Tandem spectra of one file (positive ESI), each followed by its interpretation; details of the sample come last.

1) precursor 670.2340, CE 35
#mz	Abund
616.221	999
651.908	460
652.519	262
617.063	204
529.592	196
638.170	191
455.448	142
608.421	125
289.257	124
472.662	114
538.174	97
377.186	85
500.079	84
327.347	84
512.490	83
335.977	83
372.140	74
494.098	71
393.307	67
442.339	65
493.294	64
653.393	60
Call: Ion formula probably C30H40NO16+. Some main peaks are unassigned, so the spectrum may be mixed. tR 2543 s.

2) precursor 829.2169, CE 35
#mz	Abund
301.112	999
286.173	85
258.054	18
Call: Ion formula probably C39H41O20+. A better scan would help confirm this. Estimated probability 0.70. tR 2563 s.
Candidates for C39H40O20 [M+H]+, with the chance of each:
0.17 COc1cc(-c2cc(=O)c3c(O)cc(OC4OC(CO)C(O)C(O)C4OC4OC(COC(C)=O)C(O)C(O)C4OC(=O)C=Cc4ccc(O)c(O)c4)cc3o2)ccc1O
0.83 other

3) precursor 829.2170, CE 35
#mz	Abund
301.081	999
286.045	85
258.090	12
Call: Ion formula probably C39H41O20+. A better scan would help confirm this. Some main peaks are unassigned, so the spectrum may be mixed. tR 2565 s.

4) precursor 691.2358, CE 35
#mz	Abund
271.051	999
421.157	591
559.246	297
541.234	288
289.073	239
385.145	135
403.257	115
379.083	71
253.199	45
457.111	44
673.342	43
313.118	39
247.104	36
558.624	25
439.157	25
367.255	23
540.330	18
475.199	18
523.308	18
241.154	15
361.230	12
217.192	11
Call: Formula: undetermined. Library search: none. tR 2574 s.

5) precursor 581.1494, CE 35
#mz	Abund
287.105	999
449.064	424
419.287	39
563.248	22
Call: Ion formula probably C26H29O15+. A better scan would help confirm this. The spectrum may be mixed. tR 2586 s.

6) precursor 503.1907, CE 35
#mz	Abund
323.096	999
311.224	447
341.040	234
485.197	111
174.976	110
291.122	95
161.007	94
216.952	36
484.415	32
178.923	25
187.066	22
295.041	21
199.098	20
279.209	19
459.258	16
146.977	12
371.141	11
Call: Candidate ion formulas, none certain: C25H31F3KN2O3+ (84% of fragment height). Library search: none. tR 2587 s.

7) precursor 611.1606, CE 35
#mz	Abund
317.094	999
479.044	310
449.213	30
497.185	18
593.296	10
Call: Ion formula probably C27H31O16+. A better scan would help confirm this. tR 2592 s.

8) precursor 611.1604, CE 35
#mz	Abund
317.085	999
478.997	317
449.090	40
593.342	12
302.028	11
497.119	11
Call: Ion formula probably C27H31O16+. tR 2595 s.

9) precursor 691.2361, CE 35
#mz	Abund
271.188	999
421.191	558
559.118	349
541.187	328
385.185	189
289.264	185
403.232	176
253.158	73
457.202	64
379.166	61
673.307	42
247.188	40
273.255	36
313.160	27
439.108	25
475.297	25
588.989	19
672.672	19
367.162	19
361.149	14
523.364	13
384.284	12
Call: Formula: undetermined. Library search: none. tR 2597 s.

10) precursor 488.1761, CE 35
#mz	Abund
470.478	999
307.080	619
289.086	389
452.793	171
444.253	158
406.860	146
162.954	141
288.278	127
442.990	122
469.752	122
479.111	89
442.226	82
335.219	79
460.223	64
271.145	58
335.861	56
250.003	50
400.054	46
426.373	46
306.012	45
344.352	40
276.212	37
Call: Ion formula probably C21H30NO12+. Some main peaks are unassigned, so the spectrum may be mixed. tR 2603 s.

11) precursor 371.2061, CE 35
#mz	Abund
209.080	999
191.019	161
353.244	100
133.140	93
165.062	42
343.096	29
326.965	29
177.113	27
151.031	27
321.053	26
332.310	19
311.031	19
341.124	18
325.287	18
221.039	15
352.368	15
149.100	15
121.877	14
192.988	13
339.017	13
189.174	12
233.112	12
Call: Candidate ion formulas, none certain: C19H31O7+ (36% of fragment height). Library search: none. tR 2633 s.

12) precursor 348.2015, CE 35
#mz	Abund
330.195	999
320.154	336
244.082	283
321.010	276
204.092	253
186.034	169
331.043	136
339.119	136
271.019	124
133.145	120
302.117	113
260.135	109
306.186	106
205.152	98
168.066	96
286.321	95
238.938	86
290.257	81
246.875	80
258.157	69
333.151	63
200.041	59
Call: Formula: undetermined. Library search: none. tR 2634 s.

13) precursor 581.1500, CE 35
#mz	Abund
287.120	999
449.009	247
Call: Ion formula probably C26H29O15+. A better scan would help confirm this. Some main peaks are unassigned, so the spectrum may be mixed. tR 2655 s.

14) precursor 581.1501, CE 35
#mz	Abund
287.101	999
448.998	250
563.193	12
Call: Ion formula probably C26H29O15+. A better scan would help confirm this. Some main peaks are unassigned, so the spectrum may be mixed. tR 2660 s.

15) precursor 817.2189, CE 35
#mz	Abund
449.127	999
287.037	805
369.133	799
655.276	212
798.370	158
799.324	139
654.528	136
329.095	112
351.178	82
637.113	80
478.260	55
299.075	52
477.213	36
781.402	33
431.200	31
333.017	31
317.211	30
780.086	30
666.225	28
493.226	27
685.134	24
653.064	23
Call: Ion formula probably C38H41O20+. A better scan would help confirm this. Estimated probability 0.87. tR 2682 s.

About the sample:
Listed for the study as a whole: Petroselinum crispum, blank sample
Mass spectrometer: LTQ-FT (Thermo Fisher Scientific)
This injection: tissue: shoot; treatment: greenhouse grown, 15N labeled; cultivar: Paramount
Dataset: LC-MS analysis of parsley
